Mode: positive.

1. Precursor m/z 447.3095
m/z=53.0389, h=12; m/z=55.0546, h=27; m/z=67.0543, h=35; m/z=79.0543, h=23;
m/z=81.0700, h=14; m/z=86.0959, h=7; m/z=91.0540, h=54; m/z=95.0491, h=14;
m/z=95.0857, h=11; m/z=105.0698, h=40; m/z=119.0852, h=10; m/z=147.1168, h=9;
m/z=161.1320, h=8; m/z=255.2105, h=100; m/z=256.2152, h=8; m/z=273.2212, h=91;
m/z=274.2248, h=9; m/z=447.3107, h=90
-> C27H43O5+; most likely C27H42O5 as [M+H]+. No structure assigned. Estimated probability 0.86. RT 13.3 min.
Chance of each structure for C27H42O5 [M+H]+: 0.15 CC1COC2(OC3CC4C5CCC6CC(O)CCC6(C)C5CCC4(C)C3C2C)C(O)C1=O | 0.06 CC1C2C(CC3C4CCC5CC(O)CCC5(C)C4CCC32C)OC12CCC(C(=O)O)CO2 (in silico) | 0.79 something else
Fragment ions: 53.0389 = C4H5+ | 55.0546 = C4H7+ | 67.0543 = C5H7+ | 79.0543 = C6H7+ | 81.0700 = C6H9+ | 91.0540 = C7H7+ | 95.0491 = C6H7O+ | 95.0857 = C7H11+ | 105.0698 = C8H9+ | 119.0852 = C9H11+ | 147.1168 = C11H15+ | 161.1320 = C12H17+ | 255.2105 = C19H27+ | 273.2212 = C19H29O+ | 447.3107 = precursor

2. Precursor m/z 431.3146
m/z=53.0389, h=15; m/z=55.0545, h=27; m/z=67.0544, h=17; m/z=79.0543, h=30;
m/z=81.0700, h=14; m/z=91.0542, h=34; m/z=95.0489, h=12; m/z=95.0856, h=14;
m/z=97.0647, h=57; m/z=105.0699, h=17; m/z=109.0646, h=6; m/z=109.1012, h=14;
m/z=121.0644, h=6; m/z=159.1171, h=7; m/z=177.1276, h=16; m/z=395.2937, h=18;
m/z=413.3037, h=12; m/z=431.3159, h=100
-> Tentatively CC(CCCC(C)C1CCC2C3C(O)CC4=CC(=O)CCC4(C)C3CCC12C)C(=O)O or a related isomer (C27H42O4, [M+H]+). Class: Steroids and steroid derivatives. Estimated probability 0.59. RT 12.7 min.
Chance of each structure for C27H42O4 [M+H]+: 0.28 CC(CCCC(C)C1CCC2C3C(O)CC4=CC(=O)CCC4(C)C3CCC12C)C(=O)O | 0.04 Cryptogenin, CC(CO)CCC(=O)C(C)C1C(=O)CC2C3CC=C4CC(O)CCC4(C)C3CCC21C | 0.04 CC(CCCC(C)C1(O)CCC2C3CCC4=CC(=O)CCC4(C)C3CCC21C)C(=O)O | 0.03 CC(CCCC(C)C1C(O)CC2C3CC=C4CC(=O)CCC4(C)C3CCC21C)C(=O)O | 0.61 something else
Fragment ions: 53.0389 = C4H5+ | 55.0545 = C4H7+ | 67.0544 = C5H7+ | 79.0543 = C6H7+ | 81.0700 = C6H9+ | 91.0542 = C7H7+ | 95.0489 = C6H7O+ | 95.0856 = C7H11+ | 97.0647 = C6H9O+ | 105.0699 = C8H9+ | 109.0646 = C7H9O+ | 109.1012 = C8H13+ | 121.0644 = C8H9O+ | 159.1171 = C12H15+ | 177.1276 = C12H17O+ | 395.2937 = C27H39O2+ loss of 2 H2O | 413.3037 = C27H41O3+ loss of H2O | 431.3159 = precursor

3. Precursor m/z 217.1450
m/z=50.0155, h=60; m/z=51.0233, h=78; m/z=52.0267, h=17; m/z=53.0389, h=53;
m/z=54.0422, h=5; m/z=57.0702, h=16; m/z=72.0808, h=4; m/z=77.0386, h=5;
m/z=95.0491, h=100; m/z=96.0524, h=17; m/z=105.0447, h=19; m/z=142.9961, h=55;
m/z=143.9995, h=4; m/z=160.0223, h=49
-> Small ions: 105.0447 C6H5N2+, 57.0702 C4H9+, 53.0389 C4H5+. RT 13.0 min.

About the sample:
Species: Homo sapiens
Mass spectrometer: Q Exactive
Material: plasma
Clinical group: first episode psychosis
Dataset: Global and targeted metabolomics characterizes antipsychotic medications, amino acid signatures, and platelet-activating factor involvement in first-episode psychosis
